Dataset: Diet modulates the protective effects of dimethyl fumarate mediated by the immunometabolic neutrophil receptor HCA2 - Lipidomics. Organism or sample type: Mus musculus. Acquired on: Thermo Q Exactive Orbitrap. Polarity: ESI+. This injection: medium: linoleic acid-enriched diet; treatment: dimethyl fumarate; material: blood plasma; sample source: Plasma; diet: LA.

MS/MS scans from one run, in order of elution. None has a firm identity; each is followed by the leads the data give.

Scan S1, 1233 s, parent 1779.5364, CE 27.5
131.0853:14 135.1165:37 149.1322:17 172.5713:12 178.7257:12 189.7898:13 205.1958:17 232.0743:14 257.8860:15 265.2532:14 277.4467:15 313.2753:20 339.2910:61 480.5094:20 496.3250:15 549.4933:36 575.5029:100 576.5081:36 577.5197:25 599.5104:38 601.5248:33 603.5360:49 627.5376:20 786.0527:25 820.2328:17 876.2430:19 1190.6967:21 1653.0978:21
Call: Ion formula C114H204NO12+; adduct and structure open. This ion alone may not settle the call. Much of the strong signal is not assigned to this ion.

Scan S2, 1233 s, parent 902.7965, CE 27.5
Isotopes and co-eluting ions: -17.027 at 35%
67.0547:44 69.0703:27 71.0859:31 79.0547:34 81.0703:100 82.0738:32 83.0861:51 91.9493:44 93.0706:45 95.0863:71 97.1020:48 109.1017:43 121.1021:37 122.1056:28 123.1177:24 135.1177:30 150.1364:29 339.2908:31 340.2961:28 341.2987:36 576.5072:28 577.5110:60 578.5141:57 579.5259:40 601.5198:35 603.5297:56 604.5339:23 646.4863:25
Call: Low-mass fragments fit 135.1177 C10H15+, 123.1177 C9H15+, 121.1021 C9H13+, 109.1017 C8H13+, 97.1020 C7H13+, 95.0863 C7H11+, 93.0706 C7H9+, 83.0861 C6H11+, 81.0703 C6H9+, 79.0547 C6H7+, 71.0859 C5H11+, 69.0703 C5H9+, 67.0547 C5H7+.

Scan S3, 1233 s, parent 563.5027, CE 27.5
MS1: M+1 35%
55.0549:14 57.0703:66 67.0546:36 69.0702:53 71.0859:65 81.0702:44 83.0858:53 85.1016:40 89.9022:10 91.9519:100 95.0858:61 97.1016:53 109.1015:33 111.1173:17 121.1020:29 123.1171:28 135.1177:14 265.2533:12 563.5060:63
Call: Tentative composition C36H67O4+. (p = 0.61).
Assigned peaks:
  55.0549 = C4H7+
  57.0703 = C4H9+
  67.0546 = C5H7+
  69.0702 = C5H9+
  71.0859 = C5H11+
  81.0702 = C6H9+
  83.0858 = C6H11+
  85.1016 = C6H13+
  95.0858 = C7H11+
  97.1016 = C7H13+
  109.1015 = C8H13+
  111.1173 = C8H15+
  121.1020 = C9H13+
  123.1171 = C9H15+
  135.1177 = C10H15+
  265.2533 = C18H33O+
  563.5060 = C36H67O4+ (precursor)
